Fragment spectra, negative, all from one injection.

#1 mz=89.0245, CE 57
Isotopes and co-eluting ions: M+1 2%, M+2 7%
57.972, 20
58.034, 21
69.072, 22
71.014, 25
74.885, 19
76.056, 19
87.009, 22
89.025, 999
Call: Ion formula C3H5O3-; adduct and structure open. Retention 4.1 min.

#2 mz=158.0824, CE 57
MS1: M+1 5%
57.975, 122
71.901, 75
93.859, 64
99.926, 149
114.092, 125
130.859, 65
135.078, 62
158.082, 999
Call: Likely formula C7H13NO3 ([M-H]-, ion C7H12NO3-). Retention 4.2 min.

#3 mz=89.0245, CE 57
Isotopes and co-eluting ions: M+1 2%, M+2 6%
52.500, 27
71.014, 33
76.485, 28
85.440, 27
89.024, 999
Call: Ion formula C3H5O3-; adduct and structure open. A better scan would help confirm this. Retention 4.2 min.

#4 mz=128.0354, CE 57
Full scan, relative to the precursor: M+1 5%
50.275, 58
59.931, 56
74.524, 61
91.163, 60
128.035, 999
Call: Tentative composition C5H6NO3-. A better scan would help confirm this. Retention 4.0 min.

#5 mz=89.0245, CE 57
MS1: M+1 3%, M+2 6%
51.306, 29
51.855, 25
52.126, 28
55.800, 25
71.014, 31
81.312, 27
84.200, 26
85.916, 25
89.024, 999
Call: Likely formula C3H6O3 ([M-H]-, ion C3H5O3-). Retention 4.0 min.

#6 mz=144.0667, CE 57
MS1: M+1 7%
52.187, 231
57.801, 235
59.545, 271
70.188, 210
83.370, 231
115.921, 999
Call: Ion formula C6H10NO3-; adduct and structure open. A better scan would help confirm this. Some main peaks are unassigned, so the spectrum may be mixed. Retention 4.2 min.

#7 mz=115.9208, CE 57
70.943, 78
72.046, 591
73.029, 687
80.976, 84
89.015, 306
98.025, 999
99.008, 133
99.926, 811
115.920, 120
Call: Not annotated. The spectrum may be mixed. Retention 4.3 min.

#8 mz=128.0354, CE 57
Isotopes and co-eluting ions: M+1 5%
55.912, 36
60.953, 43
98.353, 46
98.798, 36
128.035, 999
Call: Ion formula C5H6NO3-; adduct and structure open. A better scan would help confirm this. Retention 4.2 min.

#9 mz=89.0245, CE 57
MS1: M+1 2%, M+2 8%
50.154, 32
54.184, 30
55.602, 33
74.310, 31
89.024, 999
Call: Ion formula C3H5O3-; adduct and structure open. A better scan would help confirm this. Retention 4.3 min.

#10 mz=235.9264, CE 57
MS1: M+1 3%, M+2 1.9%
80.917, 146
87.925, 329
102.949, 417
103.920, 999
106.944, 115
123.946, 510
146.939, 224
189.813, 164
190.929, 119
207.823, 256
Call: Likely inorganic or metal-containing ion. Retention 4.2 min.

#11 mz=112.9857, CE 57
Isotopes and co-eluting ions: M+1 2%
68.996, 999 CF3- (loss of CO2)
112.986, 42 precursor
Call: Likely Trifluoroacetic acid, O=C(O)C(F)(F)F (C2HF3O2, [M-H]-). A better scan would help confirm this. Retention 4.1 min.
Structure candidates for C2HF3O2 [M-H]-, most likely first: Trifluoroacetic acid, O=C(O)C(F)(F)F 76%; not listed 24%

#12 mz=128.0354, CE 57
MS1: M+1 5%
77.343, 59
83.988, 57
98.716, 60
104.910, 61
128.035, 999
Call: Ion formula C5H6NO3-; adduct and structure open. A better scan would help confirm this. Retention 4.2 min.

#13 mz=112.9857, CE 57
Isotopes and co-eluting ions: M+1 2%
68.996, 999 CF3- (loss of CO2)
112.986, 25 precursor
Call: [M-H]- of C2HF3O2; best candidate, uncertain: Trifluoroacetic acid, O=C(O)C(F)(F)F. Class: Carboxylic acids and derivatives. A better scan would help confirm this. Retention 4.0 min.
Structure candidates for C2HF3O2 [M-H]-, most likely first: Trifluoroacetic acid, O=C(O)C(F)(F)F 55%; 2,2-difluoro-2-hydroxyacetyl fluoride, O=C(F)C(O)(F)F 6%; difluoromethyl carbonofluoridate, O=C(F)OC(F)F 3%; not listed 36%

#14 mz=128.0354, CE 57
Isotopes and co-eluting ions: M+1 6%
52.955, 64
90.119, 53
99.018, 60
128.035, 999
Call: Ion formula C5H6NO3-; adduct and structure open. Retention 4.1 min.

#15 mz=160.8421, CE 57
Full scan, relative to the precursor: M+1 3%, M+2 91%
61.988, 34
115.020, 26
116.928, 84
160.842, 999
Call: Likely inorganic or metal-containing ion. A better scan would help confirm this. Retention 4.1 min.

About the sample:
Species named by the depositors: Eggerthella lenta
Mass spectrometer: Thermo Q Exactive HF hybrid Orbitrap
Run details: time point: TP3; strain: c; sample: R_c_TP3i_2; chromatography: HILIC; ACQUITY UPLC BEH Amide (150 x 2.1mm,1.7um); time: 44; material: Bacterial culture supernatant
Study: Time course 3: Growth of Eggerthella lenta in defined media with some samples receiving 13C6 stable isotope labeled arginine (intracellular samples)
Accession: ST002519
